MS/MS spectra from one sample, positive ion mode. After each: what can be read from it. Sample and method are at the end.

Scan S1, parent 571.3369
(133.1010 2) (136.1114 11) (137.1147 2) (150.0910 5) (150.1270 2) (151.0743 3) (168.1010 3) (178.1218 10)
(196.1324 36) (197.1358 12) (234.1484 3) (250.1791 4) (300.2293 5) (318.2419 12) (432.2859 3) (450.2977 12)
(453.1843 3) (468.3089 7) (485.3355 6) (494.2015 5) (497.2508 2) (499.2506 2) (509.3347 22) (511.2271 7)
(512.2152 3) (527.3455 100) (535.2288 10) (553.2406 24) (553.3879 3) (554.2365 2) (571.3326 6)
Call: Precursor loses CO2 to 527.3455. Fragments with one fitting formula: 136.1114 C9H14N+. Candidate ion formulas, none certain: C32H47N2O7+, score 0.22. RT 5.8 min.

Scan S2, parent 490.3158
(110.0958 62) [C7H12N+] (111.0991 7) (332.2572 1) (416.3143 17) [C26H42NO3+ (C2H2O3 lost)] (417.3176 7) (444.3071 1) (454.2937 2) (462.3190 2)
(463.3233 2) (472.3039 63) [C28H42NO5+ (H2O lost)] (473.3072 30) (474.3105 1) (490.3143 100) [C28H44NO6+ precursor]
Call: Tentative composition C28H44NO6+. RT 6.1 min.
Structure candidates for C28H43NO6 [M+H]+, most likely first: Borrelidin, CC1CC(C)CC(C)C(O)C(C#N)=CC=CCC(C2CCCC2C(=O)O)OC(=O)CC(O)C(C)C1, p=0.18; not listed, p=0.82

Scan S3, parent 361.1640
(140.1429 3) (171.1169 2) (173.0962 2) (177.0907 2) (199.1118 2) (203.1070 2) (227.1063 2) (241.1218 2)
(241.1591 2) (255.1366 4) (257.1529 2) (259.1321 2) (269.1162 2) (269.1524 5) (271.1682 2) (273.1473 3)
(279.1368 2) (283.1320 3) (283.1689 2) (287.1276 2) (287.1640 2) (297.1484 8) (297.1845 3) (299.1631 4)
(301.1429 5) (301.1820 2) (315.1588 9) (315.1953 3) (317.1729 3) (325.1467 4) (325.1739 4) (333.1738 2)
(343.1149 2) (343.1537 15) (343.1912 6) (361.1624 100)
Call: Ion C20H25O6+, likely [M+H]+ of C20H24O6; structure open. RT 5.9 min.

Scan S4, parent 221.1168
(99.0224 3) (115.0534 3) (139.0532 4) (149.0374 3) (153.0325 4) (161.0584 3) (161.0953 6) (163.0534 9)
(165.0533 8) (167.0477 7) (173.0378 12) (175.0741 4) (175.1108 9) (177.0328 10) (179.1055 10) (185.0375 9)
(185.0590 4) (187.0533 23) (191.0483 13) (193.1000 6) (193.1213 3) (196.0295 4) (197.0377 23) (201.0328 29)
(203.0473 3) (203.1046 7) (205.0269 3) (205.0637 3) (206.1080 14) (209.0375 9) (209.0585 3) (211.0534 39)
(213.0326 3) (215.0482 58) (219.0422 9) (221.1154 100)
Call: Ion formula C13H17O3+; adduct and structure open. This scan alone may not settle the call. RT 5.8 min.

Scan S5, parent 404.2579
(214.1583 100) [C15H20N+] (215.1058 38) [C14H15O2+] (404.2564 88) [C27H34NO2+ precursor]
Call: Tentative composition C27H34NO2+. RT 6.3 min.

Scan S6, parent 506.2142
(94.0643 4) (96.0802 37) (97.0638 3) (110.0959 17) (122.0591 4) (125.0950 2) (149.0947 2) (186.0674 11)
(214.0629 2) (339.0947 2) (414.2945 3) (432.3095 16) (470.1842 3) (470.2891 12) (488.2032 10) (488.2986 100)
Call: Fragments with one fitting formula: 110.0959 C7H12N+, 96.0802 C6H10N+. RT 5.9 min.

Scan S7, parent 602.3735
(52.9565 3) (56.0565 3) (56.0741 3) (68.0458 3) (69.9966 3) (70.9029 3) (76.0701 3) (89.0594 10) [C4H9O2+]
(103.0191 3) (117.8923 4) (133.0853 11) [C6H13O3+] (184.0728 19) [C9H12O4+•] (188.1053 6) [C12H14NO+] (198.2332 4) (215.1269 100) [C11H19O4+] (241.1426 4) [C13H21O4+]
(259.1534 24) [C13H23O5+] (301.0308 4) (303.1349 3) (303.1780 20) [C15H27O6+] (304.1361 4) (308.7656 3) (347.2057 4) (438.2472 6)
(478.0454 4) (542.2322 4) (556.2377 7) (584.3499 9)
Call: Ion C27H56NO13+, likely [M+NH4]+ of C27H52O13; structure open. RT 6.0 min.
Structure candidates for C27H52O13 [M+NH4]+, most likely first: O=C(O)CCCCCCCC(=O)OCCOCCOCCOCCOCCOCCOCCOCCOCCO (in silico), p=0.15; C#CCOCCOCCOCCOCCOCCOCCOCCOCCOCCOCCOCCOCCO, p=0.11; not listed, p=0.74

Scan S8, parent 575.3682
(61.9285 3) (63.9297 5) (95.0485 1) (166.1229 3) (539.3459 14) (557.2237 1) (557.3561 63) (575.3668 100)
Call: Precursor loses H2O to 557.3561, 2 H2O to 539.3459. RT 5.8 min.

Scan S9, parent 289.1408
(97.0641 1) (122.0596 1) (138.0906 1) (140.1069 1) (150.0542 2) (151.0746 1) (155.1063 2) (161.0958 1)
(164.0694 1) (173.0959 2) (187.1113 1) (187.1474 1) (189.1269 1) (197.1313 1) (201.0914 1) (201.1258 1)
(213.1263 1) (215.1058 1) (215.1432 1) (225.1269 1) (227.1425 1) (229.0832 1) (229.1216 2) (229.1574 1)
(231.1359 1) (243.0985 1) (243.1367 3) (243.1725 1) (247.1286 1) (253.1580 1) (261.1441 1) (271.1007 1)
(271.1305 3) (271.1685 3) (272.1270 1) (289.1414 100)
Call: Precursor loses H2O to 271.1305, CO to 261.1441, C2H2O to 247.1286, C2H6O to 243.0985. Fragments with one fitting formula: 155.1063 C9H15O2+, 151.0746 C9H11O2+, 140.1069 C8H14NO+, 138.0906 C8H12NO+, 122.0596 C7H8NO+, 97.0641 C6H9O+. RT 5.9 min.

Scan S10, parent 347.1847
(135.0803 4) [C9H11O+] (173.0962 3) [C12H13O+] (177.0904 3) [C11H13O2+] (213.1270 3) [C15H17O+] (215.1066 3) [C14H15O2+] (217.0856 3) [C13H13O3+] (227.1051 4) [C15H15O2+] (229.1210 3) [C15H17O2+]
(231.1381 4) (241.1209 5) [C16H17O2+] (242.2097 5) (243.1373 3) [C16H19O2+] (255.1367 6) [C17H19O2+ (C3H8O3 lost)] (255.1730 3) [C18H23O+ (C2H4O4 lost)] (257.1512 3) (259.1310 4) [C16H19O3+ (C4H8O2 lost)]
(259.1673 3) [C17H23O2+ (C3H4O3 lost)] (265.1586 3) (269.1133 4) (269.1528 5) [C18H21O2+ (C2H6O3 lost)] (273.1121 3) (273.1472 5) [C17H21O3+ (C3H6O2 lost)] (283.1325 6) [C18H19O3+ (C2H8O2 lost)] (283.1680 11) [C19H23O2+ (CH2O2 + H2O lost)]
(285.1467 4) [C18H21O3+ (C2H6O2 lost)] (287.1226 4) (287.1633 7) [C18H23O3+ (C2H4O2 lost)] (301.1429 11) [C18H21O4+ (C2H6O lost)] (301.1791 14) [C19H25O3+ (CH2O2 lost)] (303.1577 4) [C18H23O4+ (C2H4O lost)] (311.1270 5) (311.1634 10) [C20H23O3+ (2 H2O lost)]
(329.1384 12) (329.1740 25) [C20H25O4+ (H2O lost)] (329.2100 3) (347.1835 100) [C20H27O5+ precursor]
Call: Ion C20H27O5+, likely [M+H]+ of C20H26O5; structure open. RT 5.9 min.

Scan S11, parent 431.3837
(121.0279 8) [C7H5O2+] (135.0793 2) (151.0744 2) (306.3120 3) (311.1608 2) (324.3260 6) (325.1405 2) (325.1766 3)
(339.1553 2) (339.1919 2) (353.1718 2) (365.3499 4) (367.1511 2) (367.1871 4) (371.1453 2) (371.1825 2)
(377.3510 10) [C24H45N2O+ (3 H2O lost)] (385.1604 3) (385.2018 5) (387.1764 4) (395.1790 3) (395.3614 100) [C24H47N2O2+ (2 H2O lost)] (413.1494 5) (413.1990 5)
(413.3719 38) [C24H49N2O3+ (H2O lost)]
Call: Ion C24H51N2O4+, likely [M+H]+ of C24H50N2O4; structure open. RT 5.8 min.

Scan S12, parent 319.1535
(119.0858 2) [C9H11+] (151.0754 2) [C9H11O2+] (155.0702 3) [C8H11O3+] (157.1010 2) [C12H13+] (173.0957 3) [C12H13O+] (185.1323 2) [C14H17+] (199.1107 3) [C14H15O+] (201.0908 2) [C13H13O2+]
(203.1059 3) [C13H15O2+] (213.1264 4) [C15H17O+] (215.1046 3) (215.1428 3) [C15H19O+] (217.0832 3) (217.1213 5) [C14H17O2+] (219.1011 2) [C13H15O3+] (227.1431 5)
(229.1588 3) (231.1368 6) [C15H19O2+ (C3H4O3 lost)] (241.1219 5) [C16H17O2+ (C2H6O3 lost)] (245.1159 3) [C15H17O3+ (C3H6O2 lost)] (245.1532 6) [C16H21O2+ (C2H2O3 lost)] (255.1369 9) [C17H19O2+ (CH2O2 + H2O lost)] (255.1739 3) (257.1513 3)
(259.1310 9) [C16H19O3+ (C2H4O2 lost)] (259.1681 4) (273.1471 15) [C17H21O3+ (CH2O2 lost)] (273.1842 5) (275.1635 2) [C17H23O3+ (CO2 lost)] (277.1436 3) (283.1310 6) [C18H19O3+ (2 H2O lost)] (283.1680 6)
(301.1106 5) (301.1440 19) (301.1802 13) (319.1530 100) [C18H23O5+ precursor]
Call: Ion C18H23O5+, likely [M+H]+ of C18H22O5; structure open. RT 6.1 min.

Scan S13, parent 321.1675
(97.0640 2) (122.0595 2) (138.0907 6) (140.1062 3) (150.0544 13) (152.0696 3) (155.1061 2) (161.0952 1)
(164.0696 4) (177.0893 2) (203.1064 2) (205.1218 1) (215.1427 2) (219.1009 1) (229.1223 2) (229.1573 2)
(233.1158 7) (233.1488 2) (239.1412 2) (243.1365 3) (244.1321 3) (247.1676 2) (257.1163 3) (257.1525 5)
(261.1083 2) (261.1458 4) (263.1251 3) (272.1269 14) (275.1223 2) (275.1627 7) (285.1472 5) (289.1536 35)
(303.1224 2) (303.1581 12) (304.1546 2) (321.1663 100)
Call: Probably not a sample metabolite as such: calcium adduct ion, CaC12H29N2O5+. RT 6.0 min.

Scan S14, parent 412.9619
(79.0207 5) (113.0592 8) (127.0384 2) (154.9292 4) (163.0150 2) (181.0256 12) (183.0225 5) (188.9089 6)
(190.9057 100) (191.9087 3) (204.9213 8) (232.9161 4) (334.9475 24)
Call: Reads as inorganic or metal-containing ion. RT 5.7 min.

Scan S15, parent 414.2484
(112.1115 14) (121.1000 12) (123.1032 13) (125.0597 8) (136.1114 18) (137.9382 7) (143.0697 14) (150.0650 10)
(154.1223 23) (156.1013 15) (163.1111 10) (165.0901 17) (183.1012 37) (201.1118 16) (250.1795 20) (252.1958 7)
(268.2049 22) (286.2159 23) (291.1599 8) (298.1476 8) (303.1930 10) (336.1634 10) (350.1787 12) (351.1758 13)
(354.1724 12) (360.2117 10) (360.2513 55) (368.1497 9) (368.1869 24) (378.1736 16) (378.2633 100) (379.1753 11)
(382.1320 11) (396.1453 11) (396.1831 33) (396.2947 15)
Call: Tentative composition C21H36NO7+. This scan alone may not settle the call. RT 6.2 min.

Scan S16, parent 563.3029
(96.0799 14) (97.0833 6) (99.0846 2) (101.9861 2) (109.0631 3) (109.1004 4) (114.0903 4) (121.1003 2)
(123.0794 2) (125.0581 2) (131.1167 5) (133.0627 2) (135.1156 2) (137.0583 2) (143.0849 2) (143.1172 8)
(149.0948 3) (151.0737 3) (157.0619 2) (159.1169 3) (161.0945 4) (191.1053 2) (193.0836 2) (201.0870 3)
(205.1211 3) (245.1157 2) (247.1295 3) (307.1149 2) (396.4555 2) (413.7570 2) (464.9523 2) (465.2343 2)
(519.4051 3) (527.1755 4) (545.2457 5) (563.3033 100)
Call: Ion formula C25H48NaO12+; adduct and structure open. Another ion of the same compound would help confirm this. RT 5.9 min.

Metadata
Source given for the study: environmental samples
Instrument: LTQ Orbitrap Elite
Material: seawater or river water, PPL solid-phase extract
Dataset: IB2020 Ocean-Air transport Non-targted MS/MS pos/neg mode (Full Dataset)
